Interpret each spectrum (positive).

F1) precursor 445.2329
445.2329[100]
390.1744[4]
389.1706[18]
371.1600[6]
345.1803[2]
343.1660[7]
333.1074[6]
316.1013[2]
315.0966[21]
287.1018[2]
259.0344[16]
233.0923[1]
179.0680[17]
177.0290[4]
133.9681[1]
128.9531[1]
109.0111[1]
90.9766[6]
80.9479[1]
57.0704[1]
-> [M+Na]+ of C20H39O7P; best candidate, uncertain: dibutyl 2-dibutoxyphosphorylbutanedioate, CCCCOC(=O)CC(C(=O)OCCCC)P(=O)(OCCCC)OCCCC. Class: Organic phosphonic acids and derivatives. It comes off at 4.7 min.
Ranked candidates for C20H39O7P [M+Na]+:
- dibutyl 2-dibutoxyphosphorylbutanedioate, CCCCOC(=O)CC(C(=O)OCCCC)P(=O)(OCCCC)OCCCC: 53%
- CC(C)COC(=O)CC(C(=O)OCC(C)C)P(=O)(OCC(C)C)OCC(C)C (in silico): 6%
- not listed: 41%
Peaks:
- 57.0704: C4H9+
- 177.0290: C4H11NaO4P+
- 179.0680: C8H12NaO3+
- 259.0344: C8H13NaO6P+
- 287.1018: C11H21NaO5P+
- 315.0966: C12H21NaO6P+
- 333.1074: C12H23NaO7P+
- 371.1600: C16H29NaO6P+ loss of C4H10O
- 389.1706: C16H31NaO7P+ loss of C4H8
- 445.2329: C20H39NaO7P+ (precursor)

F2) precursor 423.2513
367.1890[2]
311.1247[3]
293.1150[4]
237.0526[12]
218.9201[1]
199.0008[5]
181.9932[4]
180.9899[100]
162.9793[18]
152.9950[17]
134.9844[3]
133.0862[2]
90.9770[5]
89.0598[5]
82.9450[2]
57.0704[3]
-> [M+H]+ of C20H39O7P, probably dibutyl 2-dibutoxyphosphorylbutanedioate, CCCCOC(=O)CC(C(=O)OCCCC)P(=O)(OCCCC)OCCCC. It comes off at 4.7 min.
Ranked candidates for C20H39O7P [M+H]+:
- dibutyl 2-dibutoxyphosphorylbutanedioate, CCCCOC(=O)CC(C(=O)OCCCC)P(=O)(OCCCC)OCCCC: 74%
- not listed: 26%
Peaks:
- 89.0598: C4H9O2+
- 152.9950: C3H6O5P+
- 162.9793: C4H4O5P+
- 180.9899: C4H6O6P+
- 199.0008: C4H8O7P+
- 237.0526: C8H14O6P+

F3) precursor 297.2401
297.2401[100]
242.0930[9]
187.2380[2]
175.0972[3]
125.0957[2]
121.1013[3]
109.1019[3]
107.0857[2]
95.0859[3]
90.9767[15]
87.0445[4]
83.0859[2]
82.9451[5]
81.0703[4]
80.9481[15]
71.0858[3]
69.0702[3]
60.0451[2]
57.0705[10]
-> Reads as inorganic or metal-containing ion. This scan alone may not settle the call. It comes off at 4.7 min.

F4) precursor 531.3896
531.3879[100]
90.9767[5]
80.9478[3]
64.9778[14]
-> Ion formula probably C27H56NaO8+. Another ion of the same compound would help confirm this. It comes off at 4.7 min.

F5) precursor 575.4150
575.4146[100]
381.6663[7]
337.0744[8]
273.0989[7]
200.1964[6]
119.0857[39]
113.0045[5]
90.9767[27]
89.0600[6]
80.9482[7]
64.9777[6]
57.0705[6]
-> Ion formula probably C29H60NaO9+. Another ion of the same compound would help confirm this. It comes off at 4.7 min.

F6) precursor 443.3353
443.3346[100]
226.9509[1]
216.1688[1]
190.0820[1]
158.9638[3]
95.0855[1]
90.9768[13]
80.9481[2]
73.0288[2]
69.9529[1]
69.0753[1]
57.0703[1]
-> Ion formula probably C23H48NaO6+. Another ion of the same compound would help confirm this. It comes off at 4.7 min.

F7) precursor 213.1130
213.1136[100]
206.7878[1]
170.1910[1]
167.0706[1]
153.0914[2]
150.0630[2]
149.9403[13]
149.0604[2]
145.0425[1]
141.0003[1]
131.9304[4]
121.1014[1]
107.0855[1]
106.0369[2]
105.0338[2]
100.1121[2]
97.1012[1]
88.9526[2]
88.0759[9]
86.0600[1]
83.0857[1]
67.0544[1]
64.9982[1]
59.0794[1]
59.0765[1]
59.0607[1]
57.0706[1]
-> Reads as inorganic or metal-containing ion. This scan alone may not settle the call. It comes off at 4.8 min.

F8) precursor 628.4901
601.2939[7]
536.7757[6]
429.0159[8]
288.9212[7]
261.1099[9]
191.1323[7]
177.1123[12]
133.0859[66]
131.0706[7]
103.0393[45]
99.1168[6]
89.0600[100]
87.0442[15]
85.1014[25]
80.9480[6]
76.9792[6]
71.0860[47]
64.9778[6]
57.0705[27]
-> Low-mass fragments fit 103.0393 C4H7O3+, 99.1168 C7H15+, 89.0600 C4H9O2+, 87.0442 C4H7O2+, 85.1014 C6H13+, 71.0860 C5H11+, 57.0705 C4H9+. It comes off at 4.8 min.

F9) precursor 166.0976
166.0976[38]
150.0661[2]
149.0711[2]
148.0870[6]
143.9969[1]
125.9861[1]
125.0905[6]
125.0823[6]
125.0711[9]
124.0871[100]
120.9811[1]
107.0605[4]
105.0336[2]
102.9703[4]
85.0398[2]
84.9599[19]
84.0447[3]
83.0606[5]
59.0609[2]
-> Ion C8H12N3O+, likely [M+H]+ of C8H11N3O; structure open. It comes off at 4.8 min.
Ranked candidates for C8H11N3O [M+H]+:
- N-(2,4-diaminophenyl)acetamide, CC(=O)Nc1ccc(N)cc1N: 7%
- CC(=O)Nc1cnc(C)nc1C (in silico): 5%
- N-(2,5-dimethylpyrimidin-4-yl)acetamide, CC(=O)Nc1nc(C)ncc1C (in silico): 3%
- not listed: 85%
Peaks:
- 83.0606: C4H7N2+ loss of C4H5NO
- 124.0871: C6H10N3+ loss of C2H2O
- 125.0711: C6H9N2O+ loss of C2H3N
- 148.0870: C8H10N3+ loss of H2O
- 166.0976: C8H12N3O+ (precursor)

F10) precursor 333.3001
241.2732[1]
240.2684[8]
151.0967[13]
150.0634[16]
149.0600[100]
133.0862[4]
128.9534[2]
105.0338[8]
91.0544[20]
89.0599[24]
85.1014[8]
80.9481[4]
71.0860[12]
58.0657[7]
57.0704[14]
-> Ion C19H41O4+, likely [M+H]+ of C19H40O4; structure open. It comes off at 4.8 min.

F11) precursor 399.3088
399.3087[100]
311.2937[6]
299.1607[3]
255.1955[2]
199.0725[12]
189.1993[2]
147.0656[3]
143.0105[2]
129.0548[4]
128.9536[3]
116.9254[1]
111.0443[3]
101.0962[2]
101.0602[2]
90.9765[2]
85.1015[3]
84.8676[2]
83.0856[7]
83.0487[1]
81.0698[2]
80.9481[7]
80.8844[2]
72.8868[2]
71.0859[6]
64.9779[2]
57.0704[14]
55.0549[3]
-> Ion C21H44NaO5+, likely [M+Na]+ of C21H44O5; structure open. Class: Organooxygen compounds. Another ion of the same compound would help confirm this. It comes off at 4.8 min.
Peaks:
- 55.0549: C4H7+
- 57.0704: C4H9+
- 71.0859: C5H11+
- 81.0698: C6H9+
- 83.0487: C5H7O+
- 83.0856: C6H11+
- 85.1015: C6H13+
- 101.0602: C5H9O2+
- 101.0962: C6H13O+
- 111.0443: C6H7O2+
- 129.0548: C6H9O3+
- 147.0656: C6H11O4+
- 311.2937: C20H39O2+ loss of CH5NaO3
- 399.3087: C21H44NaO5+ (precursor)

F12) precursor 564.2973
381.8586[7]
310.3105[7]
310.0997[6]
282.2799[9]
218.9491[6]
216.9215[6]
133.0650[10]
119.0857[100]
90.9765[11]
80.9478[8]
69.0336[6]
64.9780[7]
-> Ion formula probably C34H38N5O3+. It comes off at 4.8 min.
Peaks:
- 69.0336: C4H5O+
- 119.0857: C9H11+
- 133.0650: C9H9O+

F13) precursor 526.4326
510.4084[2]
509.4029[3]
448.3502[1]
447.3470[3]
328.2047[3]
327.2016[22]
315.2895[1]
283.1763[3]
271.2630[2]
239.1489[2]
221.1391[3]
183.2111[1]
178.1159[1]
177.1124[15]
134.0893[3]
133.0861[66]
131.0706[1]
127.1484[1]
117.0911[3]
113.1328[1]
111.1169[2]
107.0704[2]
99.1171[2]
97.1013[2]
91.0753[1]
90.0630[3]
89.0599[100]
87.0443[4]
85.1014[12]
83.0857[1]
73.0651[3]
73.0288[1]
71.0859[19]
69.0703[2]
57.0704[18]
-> Tentatively CCCCCCCCCCCCCOCCOCCOCCOCCOCCOCCOCCO or a related isomer (C27H56O8, [M+NH4]+). It comes off at 4.8 min.
Ranked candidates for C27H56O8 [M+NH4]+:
- CCCCCCCCCCCCCOCCOCCOCCOCCOCCOCCOCCO: 69%
- CC(C)CCCCCCCCCCOCCOCCOCCOCCOCCOCCOCCO: 4%
- not listed: 27%
Peaks:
- 57.0704: C4H9+
- 71.0859: C5H11+
- 85.1014: C6H13+
- 327.2016: C14H31O8+

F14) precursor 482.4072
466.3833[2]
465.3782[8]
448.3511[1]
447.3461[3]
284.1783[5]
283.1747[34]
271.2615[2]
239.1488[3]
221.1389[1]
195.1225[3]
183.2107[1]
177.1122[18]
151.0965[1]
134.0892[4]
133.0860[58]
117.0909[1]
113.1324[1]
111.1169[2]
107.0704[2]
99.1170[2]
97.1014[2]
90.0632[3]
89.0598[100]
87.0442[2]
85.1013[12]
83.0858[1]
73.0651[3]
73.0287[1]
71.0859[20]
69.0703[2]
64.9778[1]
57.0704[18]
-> Ion C25H56NO7+, likely [M+NH4]+ of C25H52O7; structure open. Class: Organooxygen compounds. It comes off at 4.8 min.
Ranked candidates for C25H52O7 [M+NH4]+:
- CCCCCCCCCCCCCOCCOCCOCCOCCOCCOCCO: 28%
- CCCCCCCCCCCC(C)OCCOCCOCCOCCOCCOCCO (in silico): 6%
- not listed: 66%
Peaks:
- 57.0704: C4H9+
- 71.0859: C5H11+
- 85.1013: C6H13+
- 283.1747: C12H27O7+
- 465.3782: C25H53O7+ loss of NH3

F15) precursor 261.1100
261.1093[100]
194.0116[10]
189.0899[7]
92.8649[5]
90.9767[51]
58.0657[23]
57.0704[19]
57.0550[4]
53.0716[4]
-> Ion formula C13H18NaO4+; adduct and structure open. Another ion of the same compound would help confirm this. It comes off at 4.8 min.

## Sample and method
MS platform: Q Exactive
Method: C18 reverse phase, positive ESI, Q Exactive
Run type: blank
